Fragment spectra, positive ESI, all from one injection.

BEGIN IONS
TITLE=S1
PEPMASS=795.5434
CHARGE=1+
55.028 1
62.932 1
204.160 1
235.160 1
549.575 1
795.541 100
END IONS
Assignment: Ion formula C39H80NaO14+; adduct and structure open. Another ion of the same compound would help confirm this. RT = 9.4 min

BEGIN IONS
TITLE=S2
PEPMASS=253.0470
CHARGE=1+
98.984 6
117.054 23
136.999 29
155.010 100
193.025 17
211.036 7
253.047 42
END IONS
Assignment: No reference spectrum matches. Candidate ion formulas, none certain: C8H14O7P+ (score 0.61, explains 89%); C13H10NaO4+ (score 0.25, explains 89%); C10H14KO5+ (score 0.10, explains 89%). The first would be C8H13O7P as [M+H]+. If C8H14O7P+: assigned ions: 211.036 C6H12O6P+, 193.025 C6H10O5P+, 155.010 C3H8O5P+, 136.999 C3H6O4P+, 117.054 C5H9O3+, 98.984 H4O4P+. Losses from the precursor: C2H4O2 to 193.025. RT = 9.0 min

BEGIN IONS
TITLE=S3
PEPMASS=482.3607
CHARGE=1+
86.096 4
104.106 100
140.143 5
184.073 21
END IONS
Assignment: Probably LPC O-16:0, C24H52NO6P, as [M+H]+. Estimated probability 0.84. RT = 9.5 min.
Assigned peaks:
184.073: C5H15NO4P+
140.143: C9H18N+
104.106: C5H14NO+
86.096: C5H12N+

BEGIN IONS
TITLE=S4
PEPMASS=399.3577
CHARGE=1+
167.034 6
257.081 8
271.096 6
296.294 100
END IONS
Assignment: [M+H]+ of C23H46N2O3; probably pendecamaine, CCCCCCCCCCCCCCCC(=O)NCCC[N+](C)(C)CC(=O)[O-] or a near isomer. Estimated probability 0.79. RT = 9.2 min.
Assigned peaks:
296.294: C19H38NO+
Candidates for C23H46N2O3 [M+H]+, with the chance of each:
pendecamaine, CCCCCCCCCCCCCCCC(=O)NCCC[N+](C)(C)CC(=O)[O-]: 79%
none of these: 21%

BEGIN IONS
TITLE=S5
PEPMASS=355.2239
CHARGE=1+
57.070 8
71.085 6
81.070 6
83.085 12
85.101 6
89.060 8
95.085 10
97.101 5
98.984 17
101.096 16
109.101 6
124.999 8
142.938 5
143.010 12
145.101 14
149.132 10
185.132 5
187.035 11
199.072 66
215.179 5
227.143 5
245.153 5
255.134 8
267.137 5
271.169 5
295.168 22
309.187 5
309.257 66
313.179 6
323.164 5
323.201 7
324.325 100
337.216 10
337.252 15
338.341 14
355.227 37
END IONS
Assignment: Ion formula probably C23H31O3+. RT = 9.5 min

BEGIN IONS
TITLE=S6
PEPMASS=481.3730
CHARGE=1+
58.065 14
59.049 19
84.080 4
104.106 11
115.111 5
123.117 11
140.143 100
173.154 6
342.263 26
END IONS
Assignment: Ion formula probably C25H53O8+. This scan alone may not settle the call. RT = 9.5 min

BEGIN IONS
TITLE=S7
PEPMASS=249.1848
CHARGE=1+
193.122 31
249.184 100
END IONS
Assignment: Likely 3',5'-Bis(tert-butyl)-4'-hydroxyacetophenone, CC(=O)c1cc(C(C)(C)C)c(O)c(C(C)(C)C)c1 (C16H24O2, [M+H]+). Estimated probability 0.74. RT = 9.4 min.
Assigned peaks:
249.184: precursor
193.122: C12H17O2+
Candidates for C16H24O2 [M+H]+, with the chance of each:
3',5'-Bis(tert-butyl)-4'-hydroxyacetophenone, CC(=O)c1cc(C(C)(C)C)c(O)c(C(C)(C)C)c1: 74%
1-(3,5-ditert-butyl-2-hydroxyphenyl)ethanone, CC(=O)c1cc(C(C)(C)C)cc(C(C)(C)C)c1O: 3%
7-tert-butyl-2,2,8-trimethyl-3,4-dihydrochromen-6-ol, Cc1c2c(cc(O)c1C(C)(C)C)CCC(C)(C)O2: 3%
none of these: 20%

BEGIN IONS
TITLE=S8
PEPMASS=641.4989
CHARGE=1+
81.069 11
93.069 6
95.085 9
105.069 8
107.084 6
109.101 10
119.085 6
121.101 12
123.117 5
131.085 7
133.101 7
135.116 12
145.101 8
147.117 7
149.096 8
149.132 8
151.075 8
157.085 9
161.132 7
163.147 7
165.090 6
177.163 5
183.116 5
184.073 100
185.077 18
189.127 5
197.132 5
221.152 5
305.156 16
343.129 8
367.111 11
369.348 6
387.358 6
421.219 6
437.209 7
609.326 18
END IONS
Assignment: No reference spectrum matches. No formula scored well. Low-mass fragments fit 165.090 C10H13O2+, 163.147 C12H19+, 161.132 C12H17+, 157.085 C8H13O3+, 151.075 C9H11O2+, 149.132 C11H17+, 149.096 C10H13O+, 147.117 C11H15+, 145.101 C11H13+, 135.116 C10H15+, 133.101 C10H13+, 131.085 C10H11+, 123.117 C9H15+, 121.101 C9H13+, 119.085 C9H11+, 109.101 C8H13+, 105.069 C8H9+, 95.085 C7H11+, 93.069 C7H9+, 81.069 C6H9+. RT = 9.0 min

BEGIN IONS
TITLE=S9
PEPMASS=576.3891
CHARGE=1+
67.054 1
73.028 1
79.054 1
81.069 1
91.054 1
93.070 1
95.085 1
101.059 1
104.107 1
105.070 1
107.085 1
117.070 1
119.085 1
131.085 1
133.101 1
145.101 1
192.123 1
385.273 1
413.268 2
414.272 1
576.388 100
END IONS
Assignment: Ion formula probably C33H54NO7+. Estimated probability 0.70. RT = 9.1 min.
Assigned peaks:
576.388: precursor
413.268: C26H37O4+
385.273: C25H37O3+
192.123: C8H18NO4+
145.101: C11H13+
133.101: C10H13+
131.085: C10H11+
119.085: C9H11+
117.070: C9H9+
107.085: C8H11+
105.070: C8H9+
104.107: C5H14NO+
101.059: C5H9O2+
95.085: C7H11+
93.070: C7H9+
91.054: C7H7+
81.069: C6H9+
79.054: C6H7+
73.028: C3H5O2+
67.054: C5H7+

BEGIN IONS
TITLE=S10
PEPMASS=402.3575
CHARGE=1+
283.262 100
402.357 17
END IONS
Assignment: Ion formula probably C23H48NO4+. Estimated probability 0.90. RT = 9.2 min.
Assigned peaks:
402.357: precursor
283.262: C18H35O2+

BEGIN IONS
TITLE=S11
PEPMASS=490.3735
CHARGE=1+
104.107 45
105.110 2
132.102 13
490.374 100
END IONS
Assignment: [M+H]+ of C26H51NO7; probably LDGCC 16:0, CCCCCCCCCCCCCCCC(=O)OCC(O)COC(OCC[N+](C)(C)C)C(=O)[O-] or a near isomer. Estimated probability 0.84. RT = 9.2 min.
Assigned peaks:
490.374: precursor
132.102: C6H14NO2+
104.107: C5H14NO+
Candidates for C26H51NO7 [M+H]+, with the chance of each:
LDGCC 16:0, CCCCCCCCCCCCCCCC(=O)OCC(O)COC(OCC[N+](C)(C)C)C(=O)[O-]: 84%
none of these: 16%

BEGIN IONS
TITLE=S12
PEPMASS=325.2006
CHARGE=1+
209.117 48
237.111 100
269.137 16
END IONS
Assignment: C18H29O5+; most likely C18H28O5 as [M+H]+. No structure assigned. Estimated probability 0.83. RT = 9.1 min.
Assigned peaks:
269.137: C14H21O5+
237.111: C13H17O4+
209.117: C12H17O3+

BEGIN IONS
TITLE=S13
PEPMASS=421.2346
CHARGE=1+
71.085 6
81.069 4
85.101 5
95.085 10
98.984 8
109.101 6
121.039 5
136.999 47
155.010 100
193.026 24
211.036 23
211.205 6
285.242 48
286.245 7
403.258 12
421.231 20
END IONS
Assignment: Probably LPG 14:0, C20H41O9P, as [M+H-2H2O]+. Estimated probability 0.75. RT = 9.0 min.
Assigned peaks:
421.231: precursor
285.242: C17H33O3+
211.205: C14H27O+
211.036: C6H12O6P+
193.026: C6H10O5P+
155.010: C3H8O5P+
136.999: C3H6O4P+
109.101: C8H13+
98.984: H4O4P+
95.085: C7H11+
85.101: C6H13+
81.069: C6H9+
71.085: C5H11+

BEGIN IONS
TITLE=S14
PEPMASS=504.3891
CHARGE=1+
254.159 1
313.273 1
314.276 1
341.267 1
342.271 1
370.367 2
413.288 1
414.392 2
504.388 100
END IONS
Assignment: Ion formula probably C27H54NO7+. Estimated probability 0.54. RT = 9.4 min.
Assigned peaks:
504.388: precursor
414.392: C25H52NO3+
370.367: C23H48NO2+
341.267: C20H37O4+
313.273: C19H37O3+
254.159: C10H24NO6+

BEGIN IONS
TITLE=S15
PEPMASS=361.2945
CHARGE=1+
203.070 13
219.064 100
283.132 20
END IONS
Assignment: Ion formula probably C20H41O5+. Another ion of the same compound would help confirm this. Much of the strong signal is not assigned to this ion. RT = 9.4 min

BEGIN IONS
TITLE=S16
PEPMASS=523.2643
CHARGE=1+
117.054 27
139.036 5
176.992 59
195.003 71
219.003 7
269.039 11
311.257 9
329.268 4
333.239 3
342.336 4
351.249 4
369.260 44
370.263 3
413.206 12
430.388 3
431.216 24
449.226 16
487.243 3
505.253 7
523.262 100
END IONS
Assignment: Tentatively the lipid LPG 16:0;O (C22H45O10P, [M+Na]+). Estimated probability 0.78. RT = 9.0 min.
Assigned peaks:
523.262: precursor
505.253: C22H43NaO9P+
449.226: C19H39NaO8P+
431.216: C19H37NaO7P+
369.260: C19H38NaO5+
351.249: C19H36NaO4+
329.268: C19H37O4+
311.257: C19H35O3+
269.039: C6H15NaO8P+
219.003: C5H9NaO6P+
195.003: C3H9NaO6P+
176.992: C3H7NaO5P+
139.036: C5H8NaO3+
117.054: C5H9O3+

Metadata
Source given for the study: environmental samples
Mass spectrometer: LTQ Orbitrap Elite
Preparation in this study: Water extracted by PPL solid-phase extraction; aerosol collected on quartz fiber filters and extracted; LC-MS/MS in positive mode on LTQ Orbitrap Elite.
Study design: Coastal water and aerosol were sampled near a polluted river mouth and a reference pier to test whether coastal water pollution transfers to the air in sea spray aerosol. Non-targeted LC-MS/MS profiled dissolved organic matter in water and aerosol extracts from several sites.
Site: Imperial Beach
Method: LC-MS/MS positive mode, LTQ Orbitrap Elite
Material: seawater or river water
Latitude and longitude as deposited: 32.58 N, 117.14 W
Extract: PPL solid-phase extraction
Setting: pier ocean water
Project: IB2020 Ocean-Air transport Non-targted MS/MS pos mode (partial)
